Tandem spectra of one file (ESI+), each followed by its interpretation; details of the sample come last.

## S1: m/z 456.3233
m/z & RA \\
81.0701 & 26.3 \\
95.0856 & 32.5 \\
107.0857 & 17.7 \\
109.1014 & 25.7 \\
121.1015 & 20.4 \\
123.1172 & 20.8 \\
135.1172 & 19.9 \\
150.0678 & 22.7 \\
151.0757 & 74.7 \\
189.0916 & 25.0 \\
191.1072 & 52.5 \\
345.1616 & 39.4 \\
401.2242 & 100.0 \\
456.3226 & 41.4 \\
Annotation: Small ions: 151.0757 C9H11O2+, 123.1172 C9H15+, 109.1014 C8H13+, 95.0856 C7H11+, 81.0701 C6H9+. It comes off at 5.8 min.

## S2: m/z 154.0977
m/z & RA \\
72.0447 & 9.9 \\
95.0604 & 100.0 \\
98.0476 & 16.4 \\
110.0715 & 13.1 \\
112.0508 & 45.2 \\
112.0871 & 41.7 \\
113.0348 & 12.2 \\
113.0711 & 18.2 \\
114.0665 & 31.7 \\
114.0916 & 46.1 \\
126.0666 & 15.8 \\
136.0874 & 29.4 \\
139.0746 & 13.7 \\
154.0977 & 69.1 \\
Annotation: Precursor loses H2O to 136.0874, C2H4 to 126.0666, C2H2O to 112.0871, C3H6 to 112.0508. Tentatively N-Acetylhistamine, CC(=O)NCCc1c[nH]cn1 (C7H11N3O, [M+H]+). Confidence 0.58. It comes off at 5.8 min.
Possible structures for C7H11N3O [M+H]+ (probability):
- N-Acetylhistamine, CC(=O)NCCc1c[nH]cn1 0.58
- other 0.42

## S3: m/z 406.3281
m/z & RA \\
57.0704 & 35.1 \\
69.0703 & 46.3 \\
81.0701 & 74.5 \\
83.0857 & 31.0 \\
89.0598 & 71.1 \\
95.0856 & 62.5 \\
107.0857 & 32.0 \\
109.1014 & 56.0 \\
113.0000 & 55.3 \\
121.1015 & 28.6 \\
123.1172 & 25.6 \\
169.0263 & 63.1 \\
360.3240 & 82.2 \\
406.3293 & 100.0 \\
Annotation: Precursor loses CH2O2 to 360.3240. Best ion formula, uncertain: C23H45NNaO3+. Another ion of the same compound would help confirm this. Confidence 0.64. It comes off at 5.8 min.

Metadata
Organism: Mus musculus
MS platform: Q-Exactive
Preparation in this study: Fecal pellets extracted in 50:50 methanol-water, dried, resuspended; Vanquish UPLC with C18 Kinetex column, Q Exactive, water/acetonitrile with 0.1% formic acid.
Material: feces
Dataset: assorted dataset
MassIVE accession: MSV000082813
